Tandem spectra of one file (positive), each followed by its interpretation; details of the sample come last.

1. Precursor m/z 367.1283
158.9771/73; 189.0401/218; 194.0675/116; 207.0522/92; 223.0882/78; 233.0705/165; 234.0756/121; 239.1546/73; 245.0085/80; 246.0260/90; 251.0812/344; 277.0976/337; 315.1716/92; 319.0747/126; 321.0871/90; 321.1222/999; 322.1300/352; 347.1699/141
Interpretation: Tentative composition C20H19N2O5+. This scan alone may not settle the call. Observed at 2.2 min.

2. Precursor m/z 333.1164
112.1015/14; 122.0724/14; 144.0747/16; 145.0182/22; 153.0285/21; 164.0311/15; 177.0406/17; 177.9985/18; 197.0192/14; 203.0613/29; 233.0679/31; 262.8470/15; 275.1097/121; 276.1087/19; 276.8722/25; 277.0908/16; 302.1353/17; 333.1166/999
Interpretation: Tentative composition C12H22NaO9+. This scan alone may not settle the call. Observed at 2.2 min.

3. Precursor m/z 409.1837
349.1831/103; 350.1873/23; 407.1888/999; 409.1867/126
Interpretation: Tentative composition C16H34KO9+. This ion alone may not settle the call. Some main peaks are unassigned, so the spectrum may be mixed. Observed at 2.5 min.

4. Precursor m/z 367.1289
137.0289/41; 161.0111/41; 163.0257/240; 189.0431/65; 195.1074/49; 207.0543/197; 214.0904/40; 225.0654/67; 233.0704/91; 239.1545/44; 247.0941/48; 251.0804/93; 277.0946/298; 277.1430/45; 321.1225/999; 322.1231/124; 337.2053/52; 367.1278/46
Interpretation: Tentative composition C20H19N2O5+. This scan alone may not settle the call. Observed at 2.2 min.

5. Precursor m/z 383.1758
89.0606/98; 103.0395/99 "C4H7O3+"; 125.0063/99 "C6H5OS+"; 137.0837/999 "C8H11NO+•"; 138.0904/242 "C6H10N4+•"; 157.0800/88 "C7H13N2S+"; 167.1206/105; 198.0836/98; 199.0909/266 "C9H15N2OS+ (loss of C8H12N2O3)"; 200.0949/233 "C12H12N2O+•"; 259.1453/103 "C15H19N2O2+ (loss of C2H8N2O2S)"; 292.1234/269; 319.1696/106; 320.1044/93; 337.1866/160 "C16H25N4O4+ (loss of CH2S)"; 365.1655/238 "C17H25N4O3S+ (loss of H2O)"; 367.1978/73; 383.1756/695 "precursor"
Interpretation: Tentative composition C17H27N4O4S+. Observed at 2.5 min.

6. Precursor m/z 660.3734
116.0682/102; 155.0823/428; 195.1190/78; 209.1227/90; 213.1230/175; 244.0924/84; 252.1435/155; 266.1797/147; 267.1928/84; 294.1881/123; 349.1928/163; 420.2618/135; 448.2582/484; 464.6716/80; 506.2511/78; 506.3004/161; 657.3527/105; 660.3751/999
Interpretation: By mass alone: 155.0823 C7H11N2O2+. Observed at 2.4 min.

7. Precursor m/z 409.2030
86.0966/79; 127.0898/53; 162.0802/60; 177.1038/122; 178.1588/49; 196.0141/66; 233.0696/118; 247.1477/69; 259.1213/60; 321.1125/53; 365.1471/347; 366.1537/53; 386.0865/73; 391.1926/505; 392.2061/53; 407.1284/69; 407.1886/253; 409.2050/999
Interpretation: Losses from the precursor: H2O to 391.1926. By mass alone: 86.0966 C5H12N+. Possible markers: 86.0966 (leucine or isoleucine immonium). Observed at 2.4 min.

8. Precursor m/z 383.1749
87.0444/218 "C4H7O2+"; 89.0600/557; 103.0392/999 "C4H7O3+"; 125.0070/101; 131.0711/195 "C6H11O3+"; 133.0870/650; 137.0832/518 "C6H9N4+"; 138.0913/163 "C8H12NO+"; 147.0659/160; 163.0984/97 "C8H11N4+"; 177.1114/195; 191.0914/217; 199.0893/257; 235.1118/146 "C9H19N2O3S+ (loss of C8H8N2O)"; 292.1224/104; 339.2009/99; 365.1650/105 "C17H25N4O3S+ (loss of H2O)"; 383.1747/361 "precursor"
Interpretation: Tentative composition C17H27N4O4S+. This scan alone may not settle the call. Observed at 2.5 min.

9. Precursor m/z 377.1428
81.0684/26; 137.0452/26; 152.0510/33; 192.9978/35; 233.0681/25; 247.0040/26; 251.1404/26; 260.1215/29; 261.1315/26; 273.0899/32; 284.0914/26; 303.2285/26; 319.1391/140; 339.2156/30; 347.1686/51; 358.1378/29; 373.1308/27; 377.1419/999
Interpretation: Tentative composition C14H26NaO10+. This scan alone may not settle the call. Observed at 2.4 min.

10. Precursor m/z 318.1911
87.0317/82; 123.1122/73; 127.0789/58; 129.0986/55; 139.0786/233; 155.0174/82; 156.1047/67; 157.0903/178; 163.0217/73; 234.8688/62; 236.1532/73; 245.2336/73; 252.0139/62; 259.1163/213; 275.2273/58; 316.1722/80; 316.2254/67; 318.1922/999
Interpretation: The ion is C15H28NO6+. This scan alone may not settle the call. Observed at 2.4 min.

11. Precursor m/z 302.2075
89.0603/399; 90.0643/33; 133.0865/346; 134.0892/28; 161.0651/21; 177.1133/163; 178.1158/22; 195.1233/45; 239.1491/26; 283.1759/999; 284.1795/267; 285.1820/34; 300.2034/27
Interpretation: Probably not a sample metabolite as such: magnesium adduct ion, MgC16H31O2Na+. Observed at 2.2 min.

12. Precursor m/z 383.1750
103.0411/250 "C7H5N+•"; 124.0768/118 "C7H10NO+"; 125.0062/250 "C6H5OS+"; 133.0869/214; 137.0839/999 "C8H11NO+•"; 138.0903/198 "C6H10N4+•"; 167.1189/131 "C9H15N2O+"; 191.0975/100 "C6H15N4OS+ (loss of C11H12O3)"; 197.1067/98 "C5H17N4O2S+ (loss of C12H10O2)"; 199.0922/185; 200.0984/185; 235.1174/99; 259.1417/120 "C10H19N4O4+ (loss of C7H8S)"; 275.1184/93 "C10H19N4O3S+ (loss of C7H8O)"; 292.1216/260; 319.1703/112; 365.1672/173; 383.1764/606 "precursor"
Interpretation: Tentative composition C17H27N4O4S+. Observed at 2.5 min.

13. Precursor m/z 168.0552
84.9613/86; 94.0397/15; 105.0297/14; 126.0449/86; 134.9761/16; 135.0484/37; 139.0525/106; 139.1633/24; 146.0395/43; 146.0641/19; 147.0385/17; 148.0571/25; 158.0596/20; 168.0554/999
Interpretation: Losses from the precursor: C2H2O to 126.0449. Observed at 2.2 min.

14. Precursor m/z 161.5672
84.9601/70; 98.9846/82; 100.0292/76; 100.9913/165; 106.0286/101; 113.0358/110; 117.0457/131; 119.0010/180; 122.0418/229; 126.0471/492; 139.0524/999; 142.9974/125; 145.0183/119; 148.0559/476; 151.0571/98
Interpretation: Unknown. Observed at 2.2 min.

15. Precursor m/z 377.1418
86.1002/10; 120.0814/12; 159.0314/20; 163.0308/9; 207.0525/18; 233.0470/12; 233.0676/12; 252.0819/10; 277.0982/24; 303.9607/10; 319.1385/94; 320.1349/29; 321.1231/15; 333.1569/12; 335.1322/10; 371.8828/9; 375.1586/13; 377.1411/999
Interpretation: Losses from the precursor: C2H2O to 335.1322. By mass alone: 120.0814 C8H10N+. Observed at 2.4 min.

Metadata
Species: Homo sapiens
Mass spectrometer: maXis impact HD
Extract: 90% ethanol-water
Material: stool (fecal swab)
Method: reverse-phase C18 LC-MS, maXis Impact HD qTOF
Dataset: American Gut Phase 1 - Metabolomics
Tags: human, stool, fecal, metabolome
